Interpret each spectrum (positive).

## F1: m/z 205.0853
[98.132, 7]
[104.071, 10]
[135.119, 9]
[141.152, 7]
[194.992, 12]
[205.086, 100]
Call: Ion formula probably C12H13O3+. tR 400 s.

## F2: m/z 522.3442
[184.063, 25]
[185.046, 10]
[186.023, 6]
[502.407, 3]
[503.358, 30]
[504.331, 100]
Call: Ion formula probably C26H51NO7P+. What was isolated is the M+2 isotope of that ion. tR 408 s.

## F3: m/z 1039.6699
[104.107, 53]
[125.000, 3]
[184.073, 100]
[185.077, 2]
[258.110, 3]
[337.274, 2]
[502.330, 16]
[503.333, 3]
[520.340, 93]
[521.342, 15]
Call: Ion formula probably C52H101N2O14P2+. Confidence 0.84. tR 409 s.

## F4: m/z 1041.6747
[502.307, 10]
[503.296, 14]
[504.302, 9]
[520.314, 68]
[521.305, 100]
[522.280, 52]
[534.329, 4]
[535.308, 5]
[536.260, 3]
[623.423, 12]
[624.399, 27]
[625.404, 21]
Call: Ion formula probably C52H101N2O14P2+. What was isolated is the M+2 isotope of that ion. tR 413 s.

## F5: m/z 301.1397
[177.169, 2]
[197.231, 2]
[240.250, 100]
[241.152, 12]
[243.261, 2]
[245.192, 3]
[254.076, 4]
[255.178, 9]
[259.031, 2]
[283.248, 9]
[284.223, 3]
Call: Composition C16H22NaO4+; not identified further. This ion alone may not settle the call. tR 419 s.

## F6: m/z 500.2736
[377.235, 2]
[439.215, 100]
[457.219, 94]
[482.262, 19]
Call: Composition C23H44NNaO7P+; not identified further. This scan alone may not settle the call. Confidence 0.98. tR 421 s.

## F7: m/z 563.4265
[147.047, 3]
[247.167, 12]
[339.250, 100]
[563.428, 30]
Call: Tentative formulas, best first: C32H60NaO6+ (score 0.12, explains 83%). tR 422 s.

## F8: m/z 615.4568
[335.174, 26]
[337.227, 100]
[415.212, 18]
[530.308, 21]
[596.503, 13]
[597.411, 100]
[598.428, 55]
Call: Ion formula probably C36H64NaO6+. This scan alone may not settle the call. tR 425 s.

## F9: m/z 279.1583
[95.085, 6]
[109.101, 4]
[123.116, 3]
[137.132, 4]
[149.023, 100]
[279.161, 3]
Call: [M+H]+ of C16H22O4; a weak lead is Dibutyl phthalate, CCCCOC(=O)c1ccccc1C(=O)OCCCC or something close to it. Likely class: Benzene and substituted derivatives. Confidence 0.51. tR 428 s.
Chance of each structure for C16H22O4 [M+H]+: Dibutyl phthalate, CCCCOC(=O)c1ccccc1C(=O)OCCCC 51% | Diisobutyl phthalate, CC(C)COC(=O)c1ccccc1C(=O)OCC(C)C 7% | MEHP, CCCCC(CC)COC(=O)c1ccccc1C(=O)O 5% | none of these 37%

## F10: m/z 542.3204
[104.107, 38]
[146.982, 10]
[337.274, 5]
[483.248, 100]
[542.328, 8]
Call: Neutral losses: C3H9N to 483.248. C26H50NNaO7P+; most likely C26H50NO7P as [M+Na]+. No structure assigned. Confidence 0.97. tR 428 s.

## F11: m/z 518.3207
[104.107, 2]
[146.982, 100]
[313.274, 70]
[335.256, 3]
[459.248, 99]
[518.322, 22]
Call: Neutral losses: C3H9N to 459.248. Tentatively the lipid LPC 16:0 (C24H50NO7P, [M+Na]+). Confidence 0.64. tR 432 s.

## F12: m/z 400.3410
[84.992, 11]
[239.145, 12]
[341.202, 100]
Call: Composition C23H46NO4+; not identified further. Much of the strong signal is not assigned to this ion. tR 433 s.

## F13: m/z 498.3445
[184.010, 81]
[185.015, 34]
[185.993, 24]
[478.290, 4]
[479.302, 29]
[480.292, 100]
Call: Ion formula probably C24H51NO7P+. What was isolated is the M+2 isotope of that ion. tR 434 s.

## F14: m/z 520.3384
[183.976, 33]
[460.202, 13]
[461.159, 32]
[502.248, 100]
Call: Composition C26H51NO7P+; not identified further. This scan alone may not settle the call. Much of the strong signal is not assigned to this ion. tR 437 s.

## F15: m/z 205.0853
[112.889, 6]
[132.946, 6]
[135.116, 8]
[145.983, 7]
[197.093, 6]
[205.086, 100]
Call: Ion formula probably C12H13O3+. This scan alone may not settle the call. tR 440 s.

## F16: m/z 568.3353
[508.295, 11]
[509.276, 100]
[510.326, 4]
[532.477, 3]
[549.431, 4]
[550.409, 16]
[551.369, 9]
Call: Ion formula probably C28H52NNaO7P+. This ion alone may not settle the call. Much of the strong signal is not assigned to this ion. tR 444 s.

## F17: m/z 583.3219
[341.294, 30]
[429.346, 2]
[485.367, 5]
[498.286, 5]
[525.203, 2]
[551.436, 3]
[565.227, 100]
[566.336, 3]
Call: Ion formula probably C32H48NaO8+. This scan alone may not settle the call. Much of the strong signal is not assigned to this ion. tR 446 s.

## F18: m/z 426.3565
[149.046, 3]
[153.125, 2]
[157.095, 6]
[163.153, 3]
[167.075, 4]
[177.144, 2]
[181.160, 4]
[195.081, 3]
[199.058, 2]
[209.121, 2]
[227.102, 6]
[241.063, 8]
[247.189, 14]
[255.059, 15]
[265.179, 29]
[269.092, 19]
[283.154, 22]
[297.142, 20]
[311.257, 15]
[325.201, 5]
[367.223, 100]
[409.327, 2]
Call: Ion formula probably C25H48NO4+. Much of the strong signal is not assigned to this ion. tR 448 s.

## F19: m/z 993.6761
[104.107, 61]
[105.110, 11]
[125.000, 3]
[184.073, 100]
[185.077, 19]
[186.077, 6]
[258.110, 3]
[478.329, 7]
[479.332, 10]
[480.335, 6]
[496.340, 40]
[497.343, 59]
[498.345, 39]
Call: Ion formula probably C48H101N2O14P2+. What was isolated is the M+2 isotope of that ion. Confidence 0.86. tR 452 s.

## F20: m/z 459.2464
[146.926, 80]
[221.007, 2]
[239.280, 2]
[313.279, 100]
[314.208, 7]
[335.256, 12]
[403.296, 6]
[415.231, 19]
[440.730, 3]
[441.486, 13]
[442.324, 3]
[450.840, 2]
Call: Ion formula probably C21H41NaO7P+. This scan alone may not settle the call. tR 454 s.

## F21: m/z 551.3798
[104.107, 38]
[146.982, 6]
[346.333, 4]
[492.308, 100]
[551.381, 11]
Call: Neutral losses: C3H9N to 492.308. Low-mass fragments fit 104.107 C5H14NO+. tR 461 s.

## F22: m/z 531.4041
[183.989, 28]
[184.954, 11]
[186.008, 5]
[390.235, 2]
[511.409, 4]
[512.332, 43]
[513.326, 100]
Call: Ion formula probably C33H55O5+. This scan alone may not settle the call. Much of the strong signal is not assigned to this ion. tR 462 s.

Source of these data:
Organism or sample type: Homo sapiens
Acquired on: LTQ Velos ETD
Clinical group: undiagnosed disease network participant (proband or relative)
Method: LC-MS/MS lipidomics positive mode
Material: blood plasma
Data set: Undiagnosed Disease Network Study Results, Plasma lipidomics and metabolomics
